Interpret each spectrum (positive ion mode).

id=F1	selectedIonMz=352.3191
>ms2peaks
335.292 | 999 (C22H39O2+ (loss of NH3))
352.319 | 364 (C22H42NO2+ (precursor))
336.296 | 195
317.281 | 103 (C22H37O+ (loss of H2O + NH3))
331.300 | 96
170.122 | 94
309.222 | 90
237.192 | 89
97.063 | 88 (C6H9O+)
335.415 | 85
223.213 | 84
274.168 | 84
136.925 | 79
153.954 | 79
285.043 | 79
147.113 | 78
161.133 | 78 (C12H17+)
97.106 | 76
181.122 | 76 (C11H17O2+)
333.301 | 76
123.113 | 75
127.110 | 75 (C8H15O+)
162.026 | 75
238.949 | 74
95.086 | 71 (C7H11+)
221.183 | 71
226.223 | 71
109.101 | 70 (C8H13+)
Interpretation: Composition C22H42NO2+; not identified further. A better scan would help confirm this. RT 669 s.

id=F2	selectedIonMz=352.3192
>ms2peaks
335.293 | 999 (C22H39O2+ (loss of NH3))
352.321 | 530 (C22H42NO2+ (precursor))
336.296 | 209
317.278 | 113
109.100 | 93 (C8H13+)
251.201 | 84 (C16H27O2+)
123.119 | 77
350.306 | 69
110.101 | 65
135.117 | 63 (C10H15+)
195.175 | 62 (C13H23O+)
318.284 | 58
137.128 | 58
165.159 | 58
291.235 | 54
237.201 | 51
290.290 | 50
309.217 | 50
151.111 | 48 (C10H15O+)
303.184 | 48
299.270 | 46 (C22H35+ (loss of 2 H2O + NH3))
235.241 | 40 (C17H31+)
337.302 | 40
141.128 | 39
314.210 | 39
147.113 | 37
265.217 | 37
153.125 | 36
Interpretation: Composition C22H42NO2+; not identified further. A better scan would help confirm this. RT 673 s.

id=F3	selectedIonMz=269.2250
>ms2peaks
145.101 | 999 (C11H13+)
269.222 | 515
185.131 | 379 (C14H17+ (loss of C6H12))
229.214 | 376
213.163 | 363 (C16H21+ (loss of C4H8))
171.117 | 359 (C13H15+ (loss of C7H14))
159.115 | 317 (C12H15+)
157.100 | 301 (C12H13+)
169.100 | 238 (C13H13+)
143.084 | 173 (C11H11+)
155.087 | 173
247.228 | 172
128.063 | 165
142.078 | 141
158.102 | 139
159.076 | 138
200.136 | 133
138.990 | 131
113.964 | 124
156.092 | 118
155.996 | 110
103.045 | 102
194.128 | 102
119.092 | 101
134.106 | 101
133.098 | 99
211.206 | 99
117.074 | 97
Interpretation: Composition C20H29+; not identified further. A better scan would help confirm this. RT 673 s.

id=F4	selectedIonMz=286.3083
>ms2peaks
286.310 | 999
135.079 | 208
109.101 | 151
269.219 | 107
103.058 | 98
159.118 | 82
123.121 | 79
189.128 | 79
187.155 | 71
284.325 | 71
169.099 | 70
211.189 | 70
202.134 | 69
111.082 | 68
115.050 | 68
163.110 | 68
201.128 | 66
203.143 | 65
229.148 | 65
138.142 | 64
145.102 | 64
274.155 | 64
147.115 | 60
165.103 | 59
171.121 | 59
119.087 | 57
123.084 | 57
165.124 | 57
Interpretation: Ion formula probably C18H40NO+. A better scan would help confirm this. RT 724 s.

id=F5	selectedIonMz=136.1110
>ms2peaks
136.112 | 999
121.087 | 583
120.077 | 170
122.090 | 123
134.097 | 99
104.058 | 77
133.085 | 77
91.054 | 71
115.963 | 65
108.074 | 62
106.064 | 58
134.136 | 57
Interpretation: Composition C9H14N+; not identified further. A better scan would help confirm this. RT 727 s.

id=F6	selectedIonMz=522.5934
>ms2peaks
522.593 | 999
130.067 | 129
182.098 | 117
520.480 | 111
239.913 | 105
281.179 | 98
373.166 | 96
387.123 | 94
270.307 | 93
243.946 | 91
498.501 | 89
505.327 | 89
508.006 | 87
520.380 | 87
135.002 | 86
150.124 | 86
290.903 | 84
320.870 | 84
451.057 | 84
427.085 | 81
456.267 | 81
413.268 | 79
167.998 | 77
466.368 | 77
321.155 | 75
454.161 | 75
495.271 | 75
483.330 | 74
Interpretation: Ion formula probably C36H76N+. A better scan would help confirm this. RT 711 s.

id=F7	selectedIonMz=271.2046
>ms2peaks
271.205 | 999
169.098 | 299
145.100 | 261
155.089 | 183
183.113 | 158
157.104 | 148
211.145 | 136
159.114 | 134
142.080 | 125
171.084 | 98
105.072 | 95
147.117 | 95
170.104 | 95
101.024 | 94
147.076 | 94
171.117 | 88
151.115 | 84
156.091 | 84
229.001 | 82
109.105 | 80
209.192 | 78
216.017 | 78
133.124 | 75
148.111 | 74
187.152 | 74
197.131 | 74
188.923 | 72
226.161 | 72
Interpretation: Ion formula probably C19H27O+. A better scan would help confirm this. RT 678 s.

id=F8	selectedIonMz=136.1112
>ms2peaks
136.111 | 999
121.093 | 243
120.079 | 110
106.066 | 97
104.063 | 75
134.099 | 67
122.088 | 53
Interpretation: Composition C9H14N+; not identified further. A better scan would help confirm this. RT 633 s.

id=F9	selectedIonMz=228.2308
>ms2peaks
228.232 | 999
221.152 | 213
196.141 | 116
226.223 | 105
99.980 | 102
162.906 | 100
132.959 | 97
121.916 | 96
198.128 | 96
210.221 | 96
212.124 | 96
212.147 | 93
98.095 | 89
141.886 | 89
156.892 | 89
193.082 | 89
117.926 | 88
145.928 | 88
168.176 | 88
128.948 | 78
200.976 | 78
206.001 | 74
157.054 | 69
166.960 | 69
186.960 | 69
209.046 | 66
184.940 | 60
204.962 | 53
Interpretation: Ion formula probably C14H30NO+. A better scan would help confirm this. RT 709 s.

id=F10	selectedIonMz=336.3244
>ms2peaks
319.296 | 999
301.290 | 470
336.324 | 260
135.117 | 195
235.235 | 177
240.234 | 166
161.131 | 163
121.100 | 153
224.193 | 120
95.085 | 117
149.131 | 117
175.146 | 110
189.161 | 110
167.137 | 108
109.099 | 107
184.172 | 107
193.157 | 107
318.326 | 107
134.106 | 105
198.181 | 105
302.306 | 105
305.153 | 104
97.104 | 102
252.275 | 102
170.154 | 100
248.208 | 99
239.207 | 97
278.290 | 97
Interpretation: Losses from the precursor: NH3 to 319.296. Tentative formulas, best first: C22H42NO+ (score 0.60, explains 62%). If right, neutral C22H41NO, [M+H]+. Assuming C22H42NO+: peaks explained: 319.296 C22H39O+, 301.290 C22H37+, 240.234 C15H30NO+, 193.157 C13H21O+, 175.146 C13H19+, 170.154 C10H20NO+, 161.131 C12H17+, 149.131 C11H17+, 135.117 C10H15+, 121.100 C9H13+, 109.099 C8H13+, 95.085 C7H11+. RT 635 s.

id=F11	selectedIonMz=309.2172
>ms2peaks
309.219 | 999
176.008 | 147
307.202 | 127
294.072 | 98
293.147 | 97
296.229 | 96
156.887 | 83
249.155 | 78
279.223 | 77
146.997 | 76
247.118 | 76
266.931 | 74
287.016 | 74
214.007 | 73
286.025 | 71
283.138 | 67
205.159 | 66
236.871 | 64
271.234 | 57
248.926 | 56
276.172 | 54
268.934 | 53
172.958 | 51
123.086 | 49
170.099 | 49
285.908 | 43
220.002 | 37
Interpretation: Composition C20H30NaO+; not identified further. Another ion of the same compound would help confirm this. RT 706 s.

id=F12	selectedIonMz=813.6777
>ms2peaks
184.073 | 999 (C5H15NO4P+)
185.076 | 249
813.683 | 245 (C47H94N2O6P+ (precursor))
264.265 | 129 (C18H34N+)
810.631 | 124
172.116 | 112
473.313 | 99 (C24H46N2O5P+)
355.920 | 94
475.316 | 89 (C25H48O6P+)
810.535 | 89
142.023 | 86
478.346 | 84
809.527 | 82
506.903 | 81
264.013 | 79
471.980 | 79
730.148 | 79
811.651 | 77
186.077 | 76
473.417 | 76
554.888 | 76
810.461 | 76
98.980 | 74
179.969 | 74 (C3H3NO6P+)
512.799 | 72
556.854 | 72
711.755 | 72
473.179 | 71
Interpretation: Ion C47H94N2O6P+, likely [M+H]+ of C47H93N2O6P; structure open. A better scan would help confirm this. RT 687 s.

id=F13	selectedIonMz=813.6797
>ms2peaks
184.073 | 999
813.679 | 623 (C47H94N2O6P+ (precursor))
439.137 | 228
485.380 | 200
262.930 | 142
489.287 | 125
350.306 | 106 (C22H40NO2+)
441.129 | 97
432.254 | 95
489.345 | 95 (C25H50N2O5P+)
435.006 | 93
146.983 | 90 (C4H4O4P+)
485.909 | 90
448.879 | 83
172.117 | 82
266.054 | 82
489.464 | 79
388.871 | 78
745.881 | 77
185.086 | 74
285.027 | 74
455.507 | 74
483.332 | 72
491.312 | 72
496.881 | 72
442.142 | 71
615.332 | 68
440.144 | 65
Interpretation: Likely the lipid SM 42:2;O2 (C47H93N2O6P, [M+H]+). A better scan would help confirm this. RT 722 s.

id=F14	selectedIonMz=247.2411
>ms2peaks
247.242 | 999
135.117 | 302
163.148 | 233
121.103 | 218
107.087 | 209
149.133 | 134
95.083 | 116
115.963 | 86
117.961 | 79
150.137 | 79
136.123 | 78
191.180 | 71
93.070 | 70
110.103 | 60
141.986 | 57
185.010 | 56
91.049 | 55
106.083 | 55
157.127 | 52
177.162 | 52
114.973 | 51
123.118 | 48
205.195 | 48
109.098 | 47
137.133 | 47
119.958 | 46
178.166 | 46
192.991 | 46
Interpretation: Ion formula probably C18H31+. RT 715 s.

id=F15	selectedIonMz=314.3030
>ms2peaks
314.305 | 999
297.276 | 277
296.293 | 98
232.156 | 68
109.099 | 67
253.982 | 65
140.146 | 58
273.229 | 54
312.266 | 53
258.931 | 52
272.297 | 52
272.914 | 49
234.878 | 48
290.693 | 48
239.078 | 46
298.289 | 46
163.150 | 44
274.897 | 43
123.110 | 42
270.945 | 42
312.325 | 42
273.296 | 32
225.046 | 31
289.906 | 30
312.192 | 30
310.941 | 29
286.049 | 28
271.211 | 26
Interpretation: Ion formula probably C19H40NO2+. A better scan would help confirm this. RT 680 s.

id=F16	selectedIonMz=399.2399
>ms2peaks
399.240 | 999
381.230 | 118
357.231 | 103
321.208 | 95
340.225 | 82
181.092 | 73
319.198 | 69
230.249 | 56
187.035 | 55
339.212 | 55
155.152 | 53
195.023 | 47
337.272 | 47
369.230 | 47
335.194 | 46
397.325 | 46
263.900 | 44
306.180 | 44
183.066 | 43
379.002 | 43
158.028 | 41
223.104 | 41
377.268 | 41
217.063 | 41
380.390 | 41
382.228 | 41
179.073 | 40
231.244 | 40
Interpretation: Ion formula probably C21H35O7+. RT 715 s.

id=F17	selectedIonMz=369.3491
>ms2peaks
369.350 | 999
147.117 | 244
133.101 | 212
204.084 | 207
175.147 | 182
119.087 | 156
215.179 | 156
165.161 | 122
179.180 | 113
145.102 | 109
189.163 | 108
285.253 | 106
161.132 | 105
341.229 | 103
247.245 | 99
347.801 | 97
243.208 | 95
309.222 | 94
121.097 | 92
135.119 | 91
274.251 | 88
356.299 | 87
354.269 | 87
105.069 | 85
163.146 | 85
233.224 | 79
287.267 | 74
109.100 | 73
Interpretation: Ion formula probably C27H45+. A better scan would help confirm this. RT 722 s.

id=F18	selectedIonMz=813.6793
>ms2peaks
184.072 | 999 (C5H15NO4P+)
813.682 | 275 (C47H94N2O6P+ (precursor))
185.075 | 100
439.139 | 63
172.115 | 60
186.080 | 60
125.000 | 56 (C2H6O4P+)
811.668 | 51
184.130 | 44
672.419 | 44
426.329 | 43
440.131 | 42
769.833 | 41
604.837 | 39
608.499 | 39
479.311 | 37
202.168 | 36
135.008 | 36
810.586 | 36
264.932 | 35
485.382 | 35
638.809 | 34
375.276 | 34
369.094 | 33
104.104 | 33
455.137 | 33
415.838 | 32
166.059 | 31
Interpretation: Likely the lipid SM 42:2;O2 (C47H93N2O6P, [M+H]+). A better scan would help confirm this. RT 727 s.

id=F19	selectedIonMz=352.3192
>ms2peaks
335.294 | 999 (C22H39O2+ (loss of NH3))
352.319 | 724 (C22H42NO2+ (precursor))
336.297 | 270
317.280 | 168 (C22H37O+ (loss of H2O + NH3))
303.185 | 105
221.190 | 78 (C15H25O+)
337.296 | 75
109.103 | 68 (C8H13+)
195.140 | 66 (C12H19O2+)
307.305 | 65
251.195 | 62
279.226 | 56
135.115 | 55 (C10H15+)
137.131 | 55 (C10H17+)
95.086 | 54 (C7H11+)
267.166 | 53
331.291 | 52
332.219 | 52
285.172 | 49
318.281 | 48
195.175 | 46 (C13H23O+)
206.169 | 46
121.067 | 43
165.157 | 42
226.177 | 41
334.305 | 41
309.223 | 41
163.154 | 40
Interpretation: Composition C22H42NO2+; not identified further. A better scan would help confirm this. RT 674 s.

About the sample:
Species: Actinomyces meyeri
Acquired on: maXis
Preparation in this study: Biofilm ethyl acetate extraction, then acetonitrile/methanol; UHPLC Kinetex C18 with maXis qTOF, positive ESI, m/z 100-2000, data-dependent MS/MS.
Material: biofilm extract
Project: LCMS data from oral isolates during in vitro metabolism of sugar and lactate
